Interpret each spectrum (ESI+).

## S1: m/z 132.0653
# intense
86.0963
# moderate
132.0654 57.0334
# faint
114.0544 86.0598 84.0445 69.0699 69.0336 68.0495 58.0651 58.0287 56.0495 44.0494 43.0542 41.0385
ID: The ion is C5H10NO3+. Some main peaks are unassigned, so the spectrum may be mixed. The spectrum may be mixed. Elutes at 17.2 min. Collision energy 50.

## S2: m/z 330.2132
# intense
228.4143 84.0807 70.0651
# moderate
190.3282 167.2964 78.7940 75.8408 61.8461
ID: Ion formula probably C14H28N5O4+. Some main peaks are unassigned, so the spectrum may be mixed. Elutes at 17.2 min. Collision energy 50.

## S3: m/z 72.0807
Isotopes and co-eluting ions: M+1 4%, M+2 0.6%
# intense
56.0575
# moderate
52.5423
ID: Ion formula probably C4H10N+. This scan alone may not settle the call. Some main peaks are unassigned, so the spectrum may be mixed. Elutes at 17.3 min. Collision energy 50.

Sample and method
Sample origin: Escherichia coli
Acquired on: Thermo Orbitrap Exploris 240
Material: culture supernatant
Treatment: untreated growth control
Strain: clinical isolate
Time: 2 h
This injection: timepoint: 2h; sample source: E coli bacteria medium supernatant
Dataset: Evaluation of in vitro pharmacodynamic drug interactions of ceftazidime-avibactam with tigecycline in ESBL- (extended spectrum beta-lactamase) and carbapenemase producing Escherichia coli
